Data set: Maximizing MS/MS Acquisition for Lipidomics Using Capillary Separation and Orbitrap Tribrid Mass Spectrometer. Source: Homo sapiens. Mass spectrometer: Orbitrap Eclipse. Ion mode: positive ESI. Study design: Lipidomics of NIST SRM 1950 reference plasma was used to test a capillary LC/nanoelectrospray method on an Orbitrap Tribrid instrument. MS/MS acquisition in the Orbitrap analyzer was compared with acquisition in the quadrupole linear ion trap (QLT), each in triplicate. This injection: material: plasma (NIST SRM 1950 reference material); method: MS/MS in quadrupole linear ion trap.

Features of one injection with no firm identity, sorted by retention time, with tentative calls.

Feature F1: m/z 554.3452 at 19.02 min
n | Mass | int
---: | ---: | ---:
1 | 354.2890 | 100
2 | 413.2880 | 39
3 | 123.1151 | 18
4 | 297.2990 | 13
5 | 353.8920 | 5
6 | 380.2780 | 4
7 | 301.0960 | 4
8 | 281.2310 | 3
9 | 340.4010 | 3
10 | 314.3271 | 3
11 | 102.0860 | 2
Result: Ion formula probably C26H53NO9P+. A better scan would help confirm this.

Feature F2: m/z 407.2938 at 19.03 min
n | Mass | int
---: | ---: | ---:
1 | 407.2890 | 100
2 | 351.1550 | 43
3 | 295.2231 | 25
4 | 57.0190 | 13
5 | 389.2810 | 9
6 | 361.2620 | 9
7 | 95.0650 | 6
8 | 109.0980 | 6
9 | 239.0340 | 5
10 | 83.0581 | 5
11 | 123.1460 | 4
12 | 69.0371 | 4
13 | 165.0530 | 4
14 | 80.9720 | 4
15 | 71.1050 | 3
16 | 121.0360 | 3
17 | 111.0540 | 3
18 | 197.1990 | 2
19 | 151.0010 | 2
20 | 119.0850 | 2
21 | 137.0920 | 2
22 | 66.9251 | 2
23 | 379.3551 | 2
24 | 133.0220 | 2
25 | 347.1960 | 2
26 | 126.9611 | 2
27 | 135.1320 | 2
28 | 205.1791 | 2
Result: Neutral losses: H2O to 389.2810.

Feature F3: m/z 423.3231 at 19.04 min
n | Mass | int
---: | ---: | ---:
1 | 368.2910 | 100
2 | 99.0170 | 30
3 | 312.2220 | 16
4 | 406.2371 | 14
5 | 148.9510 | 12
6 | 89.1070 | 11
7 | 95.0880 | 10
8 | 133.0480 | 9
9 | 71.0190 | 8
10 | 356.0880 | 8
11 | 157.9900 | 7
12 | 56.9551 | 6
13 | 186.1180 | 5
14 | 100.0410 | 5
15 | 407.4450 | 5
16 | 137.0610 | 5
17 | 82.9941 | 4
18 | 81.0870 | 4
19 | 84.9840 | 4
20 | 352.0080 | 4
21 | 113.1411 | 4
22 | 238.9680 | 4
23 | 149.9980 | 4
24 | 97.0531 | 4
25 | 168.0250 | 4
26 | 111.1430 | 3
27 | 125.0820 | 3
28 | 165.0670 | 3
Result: Composition C27H44NaO2+; not identified further. Another ion of the same compound would help confirm this. Much of the strong signal is not assigned to this ion.

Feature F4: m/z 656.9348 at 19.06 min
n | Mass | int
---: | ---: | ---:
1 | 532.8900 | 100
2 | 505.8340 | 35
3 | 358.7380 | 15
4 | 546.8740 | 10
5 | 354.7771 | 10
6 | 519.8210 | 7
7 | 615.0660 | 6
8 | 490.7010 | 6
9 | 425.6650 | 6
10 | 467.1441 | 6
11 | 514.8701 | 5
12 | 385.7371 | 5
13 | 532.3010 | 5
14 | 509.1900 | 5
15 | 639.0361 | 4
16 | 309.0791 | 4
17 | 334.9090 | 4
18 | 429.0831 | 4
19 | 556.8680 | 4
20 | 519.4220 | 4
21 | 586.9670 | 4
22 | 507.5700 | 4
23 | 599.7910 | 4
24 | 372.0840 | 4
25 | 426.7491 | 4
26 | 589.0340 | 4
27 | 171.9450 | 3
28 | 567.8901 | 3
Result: Likely inorganic or metal-containing ion.

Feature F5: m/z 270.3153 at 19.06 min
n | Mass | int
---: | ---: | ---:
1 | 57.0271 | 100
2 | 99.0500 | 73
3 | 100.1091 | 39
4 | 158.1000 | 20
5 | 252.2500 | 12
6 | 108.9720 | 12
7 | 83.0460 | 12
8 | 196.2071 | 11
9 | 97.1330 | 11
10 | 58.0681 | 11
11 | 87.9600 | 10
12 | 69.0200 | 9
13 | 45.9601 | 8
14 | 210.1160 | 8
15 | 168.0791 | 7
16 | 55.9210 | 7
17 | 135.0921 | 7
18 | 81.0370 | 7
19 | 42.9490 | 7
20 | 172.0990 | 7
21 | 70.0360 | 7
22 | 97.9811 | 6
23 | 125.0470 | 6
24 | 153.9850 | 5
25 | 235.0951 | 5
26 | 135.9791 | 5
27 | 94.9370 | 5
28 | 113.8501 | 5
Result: Ion formula probably C18H40N+. Much of the strong signal is not assigned to this ion.

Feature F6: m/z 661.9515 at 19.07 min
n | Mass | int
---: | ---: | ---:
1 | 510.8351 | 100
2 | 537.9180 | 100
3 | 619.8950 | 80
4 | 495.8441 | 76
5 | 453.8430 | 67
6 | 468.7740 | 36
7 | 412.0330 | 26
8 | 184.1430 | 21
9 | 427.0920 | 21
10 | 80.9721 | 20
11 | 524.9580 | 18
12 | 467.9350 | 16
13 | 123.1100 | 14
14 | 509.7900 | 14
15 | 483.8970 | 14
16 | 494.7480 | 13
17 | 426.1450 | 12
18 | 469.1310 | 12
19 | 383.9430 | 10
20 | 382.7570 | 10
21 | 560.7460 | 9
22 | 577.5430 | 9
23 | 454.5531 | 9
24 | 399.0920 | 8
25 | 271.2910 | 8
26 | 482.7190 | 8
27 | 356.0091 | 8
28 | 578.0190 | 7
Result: Likely inorganic or metal-containing ion.

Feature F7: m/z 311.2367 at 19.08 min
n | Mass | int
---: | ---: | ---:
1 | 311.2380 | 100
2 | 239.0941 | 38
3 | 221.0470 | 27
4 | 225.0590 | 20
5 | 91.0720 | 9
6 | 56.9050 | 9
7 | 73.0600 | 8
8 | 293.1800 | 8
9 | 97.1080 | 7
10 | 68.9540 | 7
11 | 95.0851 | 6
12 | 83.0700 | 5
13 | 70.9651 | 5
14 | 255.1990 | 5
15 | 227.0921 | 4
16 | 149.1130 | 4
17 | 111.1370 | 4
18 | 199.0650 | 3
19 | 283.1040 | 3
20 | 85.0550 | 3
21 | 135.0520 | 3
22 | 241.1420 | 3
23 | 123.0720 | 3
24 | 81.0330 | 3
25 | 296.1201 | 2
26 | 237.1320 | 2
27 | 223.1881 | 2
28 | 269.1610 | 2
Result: Unassigned.

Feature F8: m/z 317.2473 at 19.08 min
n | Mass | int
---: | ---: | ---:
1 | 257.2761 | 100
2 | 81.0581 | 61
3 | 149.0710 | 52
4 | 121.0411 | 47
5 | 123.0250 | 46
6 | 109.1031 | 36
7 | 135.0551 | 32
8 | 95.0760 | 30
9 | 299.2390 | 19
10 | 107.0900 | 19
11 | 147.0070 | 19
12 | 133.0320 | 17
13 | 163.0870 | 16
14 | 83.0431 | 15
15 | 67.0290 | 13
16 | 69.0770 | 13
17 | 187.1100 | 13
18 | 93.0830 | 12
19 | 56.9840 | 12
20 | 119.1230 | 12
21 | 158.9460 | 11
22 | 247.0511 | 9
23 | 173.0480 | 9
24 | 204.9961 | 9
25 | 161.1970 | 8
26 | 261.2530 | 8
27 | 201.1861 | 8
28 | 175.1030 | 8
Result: No confident match or formula.

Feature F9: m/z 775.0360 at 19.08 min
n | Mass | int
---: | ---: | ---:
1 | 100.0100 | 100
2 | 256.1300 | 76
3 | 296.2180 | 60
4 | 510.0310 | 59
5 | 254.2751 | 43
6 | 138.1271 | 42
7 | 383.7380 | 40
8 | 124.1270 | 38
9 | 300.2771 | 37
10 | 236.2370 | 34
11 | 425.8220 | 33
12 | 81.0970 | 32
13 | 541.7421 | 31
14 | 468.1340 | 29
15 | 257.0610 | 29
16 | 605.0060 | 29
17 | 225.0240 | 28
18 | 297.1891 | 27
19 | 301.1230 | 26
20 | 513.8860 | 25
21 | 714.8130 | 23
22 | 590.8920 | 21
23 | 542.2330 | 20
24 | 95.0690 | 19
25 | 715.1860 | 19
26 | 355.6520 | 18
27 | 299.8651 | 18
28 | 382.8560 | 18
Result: Not annotated.

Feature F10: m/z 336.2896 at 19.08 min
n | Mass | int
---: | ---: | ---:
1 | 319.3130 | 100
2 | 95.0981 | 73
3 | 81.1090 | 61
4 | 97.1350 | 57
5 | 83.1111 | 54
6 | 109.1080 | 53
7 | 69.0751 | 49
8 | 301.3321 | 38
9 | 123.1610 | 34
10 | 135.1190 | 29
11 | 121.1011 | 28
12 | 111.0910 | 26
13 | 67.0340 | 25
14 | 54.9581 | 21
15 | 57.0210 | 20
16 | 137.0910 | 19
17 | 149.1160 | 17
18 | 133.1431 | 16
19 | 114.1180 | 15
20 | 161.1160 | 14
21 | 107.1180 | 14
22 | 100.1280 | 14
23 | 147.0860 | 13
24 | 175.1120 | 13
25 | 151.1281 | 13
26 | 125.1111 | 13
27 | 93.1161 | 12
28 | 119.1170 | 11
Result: Ion formula probably C21H38NO2+. Much of the strong signal is not assigned to this ion.

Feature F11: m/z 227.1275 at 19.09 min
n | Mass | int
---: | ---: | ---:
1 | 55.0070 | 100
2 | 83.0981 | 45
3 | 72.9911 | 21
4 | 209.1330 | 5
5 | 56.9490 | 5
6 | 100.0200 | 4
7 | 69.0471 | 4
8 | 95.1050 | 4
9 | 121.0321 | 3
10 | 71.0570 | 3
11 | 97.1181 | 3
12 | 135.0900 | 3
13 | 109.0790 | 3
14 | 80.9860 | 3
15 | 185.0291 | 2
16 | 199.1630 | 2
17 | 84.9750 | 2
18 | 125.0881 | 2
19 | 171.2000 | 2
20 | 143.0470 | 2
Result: Composition C12H19O4+; not identified further. A better scan would help confirm this. Much of the strong signal is not assigned to this ion.

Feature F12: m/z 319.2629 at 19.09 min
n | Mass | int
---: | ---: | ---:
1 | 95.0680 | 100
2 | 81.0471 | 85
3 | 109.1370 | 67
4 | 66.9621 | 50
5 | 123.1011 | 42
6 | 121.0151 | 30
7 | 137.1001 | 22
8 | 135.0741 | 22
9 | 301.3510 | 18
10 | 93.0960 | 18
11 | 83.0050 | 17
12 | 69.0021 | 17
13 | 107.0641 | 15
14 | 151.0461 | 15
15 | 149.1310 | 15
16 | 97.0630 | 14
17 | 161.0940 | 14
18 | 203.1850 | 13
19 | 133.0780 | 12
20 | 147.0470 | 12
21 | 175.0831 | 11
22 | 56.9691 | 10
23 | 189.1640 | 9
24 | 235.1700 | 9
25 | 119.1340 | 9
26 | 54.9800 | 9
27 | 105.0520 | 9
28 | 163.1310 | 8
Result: Ion formula probably C21H35O2+. Another ion of the same compound would help confirm this. Much of the strong signal is not assigned to this ion.

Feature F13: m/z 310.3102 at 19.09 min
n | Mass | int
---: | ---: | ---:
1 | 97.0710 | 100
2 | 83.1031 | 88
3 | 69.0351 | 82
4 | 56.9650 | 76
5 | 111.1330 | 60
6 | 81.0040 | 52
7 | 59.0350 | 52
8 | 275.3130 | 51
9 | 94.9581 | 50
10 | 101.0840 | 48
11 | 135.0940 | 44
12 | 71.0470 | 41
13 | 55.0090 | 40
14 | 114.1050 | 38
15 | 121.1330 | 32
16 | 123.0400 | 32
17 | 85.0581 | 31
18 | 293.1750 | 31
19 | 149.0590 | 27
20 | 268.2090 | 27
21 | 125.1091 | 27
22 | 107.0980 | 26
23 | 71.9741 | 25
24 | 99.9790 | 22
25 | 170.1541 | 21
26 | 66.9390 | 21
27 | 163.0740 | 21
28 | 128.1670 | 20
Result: No confident match or formula.

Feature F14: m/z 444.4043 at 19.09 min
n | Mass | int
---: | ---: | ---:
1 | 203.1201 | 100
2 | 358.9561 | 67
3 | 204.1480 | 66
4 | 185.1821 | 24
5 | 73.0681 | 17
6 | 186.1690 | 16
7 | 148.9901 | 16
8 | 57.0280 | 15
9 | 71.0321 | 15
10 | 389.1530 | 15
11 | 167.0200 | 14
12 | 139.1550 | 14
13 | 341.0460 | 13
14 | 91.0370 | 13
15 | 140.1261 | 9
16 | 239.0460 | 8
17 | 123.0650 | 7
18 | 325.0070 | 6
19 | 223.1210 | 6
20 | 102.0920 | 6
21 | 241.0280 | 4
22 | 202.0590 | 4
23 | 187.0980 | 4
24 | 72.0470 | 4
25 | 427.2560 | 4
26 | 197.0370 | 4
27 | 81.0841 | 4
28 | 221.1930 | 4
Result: Ion formula probably C26H54NO4+. Much of the strong signal is not assigned to this ion.

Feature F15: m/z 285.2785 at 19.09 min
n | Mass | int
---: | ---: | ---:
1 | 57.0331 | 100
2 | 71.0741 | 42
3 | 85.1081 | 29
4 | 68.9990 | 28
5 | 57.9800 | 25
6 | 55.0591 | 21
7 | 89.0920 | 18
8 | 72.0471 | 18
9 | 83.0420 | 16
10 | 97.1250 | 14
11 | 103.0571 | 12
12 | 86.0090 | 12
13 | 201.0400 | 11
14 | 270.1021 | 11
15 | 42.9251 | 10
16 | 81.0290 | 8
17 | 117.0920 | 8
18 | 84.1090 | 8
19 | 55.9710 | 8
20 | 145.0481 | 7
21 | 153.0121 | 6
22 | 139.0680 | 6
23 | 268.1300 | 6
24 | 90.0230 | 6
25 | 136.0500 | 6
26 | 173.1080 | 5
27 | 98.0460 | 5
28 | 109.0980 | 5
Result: Ion formula probably C18H37O2+. Much of the strong signal is not assigned to this ion.
